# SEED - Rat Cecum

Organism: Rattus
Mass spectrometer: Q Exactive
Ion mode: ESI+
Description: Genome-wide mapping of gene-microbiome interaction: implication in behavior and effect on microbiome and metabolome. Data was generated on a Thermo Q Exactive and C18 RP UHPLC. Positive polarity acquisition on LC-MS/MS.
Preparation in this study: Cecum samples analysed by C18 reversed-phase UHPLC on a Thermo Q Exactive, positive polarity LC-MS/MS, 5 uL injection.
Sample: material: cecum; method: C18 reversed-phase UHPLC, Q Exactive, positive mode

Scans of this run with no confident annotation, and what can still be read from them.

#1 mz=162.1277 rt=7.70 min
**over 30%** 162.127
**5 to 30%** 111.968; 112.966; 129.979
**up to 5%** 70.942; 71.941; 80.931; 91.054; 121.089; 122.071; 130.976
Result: The ion is C11H16N+. This ion alone may not settle the call.

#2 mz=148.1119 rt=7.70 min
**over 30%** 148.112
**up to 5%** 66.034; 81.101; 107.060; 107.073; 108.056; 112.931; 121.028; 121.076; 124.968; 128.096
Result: Best ion formula, uncertain: C10H14N+. A better scan would help confirm this.

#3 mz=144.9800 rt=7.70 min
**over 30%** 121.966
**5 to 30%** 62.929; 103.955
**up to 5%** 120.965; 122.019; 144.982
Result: Likely inorganic or metal-containing ion. A better scan would help confirm this. Estimated probability 0.78.

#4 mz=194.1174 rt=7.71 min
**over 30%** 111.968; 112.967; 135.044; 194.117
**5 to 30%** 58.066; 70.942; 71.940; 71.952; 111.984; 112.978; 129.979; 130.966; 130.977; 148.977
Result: Peaks explained: 135.044 C8H7O2+, 58.066 C3H8N+. C11H16NO2+; most likely C11H16NO2 as [M]+. No structure assigned.

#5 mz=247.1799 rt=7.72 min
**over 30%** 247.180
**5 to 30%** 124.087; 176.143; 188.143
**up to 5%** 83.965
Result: Fragment formulas: 188.143 C13H18N+, 176.143 C12H18N+. Best ion formula, uncertain: C15H23N2O+. Estimated probability 0.89.
Chance of each structure for C15H22N2O [M+H]+: CC(=O)NCCCCNCC=Cc1ccccc1 (0.12) | other (0.88)

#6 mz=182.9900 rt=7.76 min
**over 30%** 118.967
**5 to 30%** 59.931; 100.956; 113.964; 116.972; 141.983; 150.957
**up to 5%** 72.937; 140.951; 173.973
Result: Likely inorganic or metal-containing ion. Estimated probability 0.80.

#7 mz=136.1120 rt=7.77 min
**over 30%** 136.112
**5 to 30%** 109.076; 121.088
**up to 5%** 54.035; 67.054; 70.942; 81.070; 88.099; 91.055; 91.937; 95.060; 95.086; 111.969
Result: Peaks explained: 95.086 C7H11+, 67.054 C5H7+. The ion is C9H14N+.

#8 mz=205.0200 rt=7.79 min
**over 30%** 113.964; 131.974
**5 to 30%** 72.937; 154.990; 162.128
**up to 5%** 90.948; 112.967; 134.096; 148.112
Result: Likely inorganic or metal-containing ion. Estimated probability 0.80.

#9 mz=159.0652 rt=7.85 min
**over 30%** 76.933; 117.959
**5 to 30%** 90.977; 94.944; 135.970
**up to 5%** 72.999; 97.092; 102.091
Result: Likely inorganic or metal-containing ion. Estimated probability 0.80.

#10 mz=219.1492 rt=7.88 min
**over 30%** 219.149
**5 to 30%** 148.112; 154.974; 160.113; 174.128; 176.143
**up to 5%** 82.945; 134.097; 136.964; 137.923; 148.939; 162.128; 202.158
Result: Fragment formulas: 174.128 C12H16N+, 148.112 C10H14N+. C13H19N2O+; most likely C13H18N2O as [M+H]+. No structure assigned. Estimated probability 0.84.

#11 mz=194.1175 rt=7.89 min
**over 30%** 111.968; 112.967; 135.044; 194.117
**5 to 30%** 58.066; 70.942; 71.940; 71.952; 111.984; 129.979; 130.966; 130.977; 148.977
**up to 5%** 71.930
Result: Main product ions: 135.044 C8H7O2+, 58.066 C3H8N+. C11H16NO2+; most likely C11H16NO2 as [M]+. No structure assigned.

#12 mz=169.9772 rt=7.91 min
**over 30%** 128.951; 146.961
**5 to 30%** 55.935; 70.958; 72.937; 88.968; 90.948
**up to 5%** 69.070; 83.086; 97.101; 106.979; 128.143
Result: Likely inorganic or metal-containing ion. Estimated probability 0.80.

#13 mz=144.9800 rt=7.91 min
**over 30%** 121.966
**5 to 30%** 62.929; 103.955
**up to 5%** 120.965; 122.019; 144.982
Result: Likely inorganic or metal-containing ion. A better scan would help confirm this. Estimated probability 0.78.

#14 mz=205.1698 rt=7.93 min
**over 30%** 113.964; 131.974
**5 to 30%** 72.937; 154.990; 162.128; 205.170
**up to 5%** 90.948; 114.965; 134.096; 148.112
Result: Best ion formula, uncertain: C13H21N2+. This spectrum alone may not be enough to confirm it. Much of the strong signal is not assigned to this ion.

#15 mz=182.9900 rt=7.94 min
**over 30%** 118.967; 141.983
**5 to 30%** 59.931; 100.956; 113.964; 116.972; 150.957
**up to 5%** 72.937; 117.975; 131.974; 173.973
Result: Likely inorganic or metal-containing ion. Estimated probability 0.80.
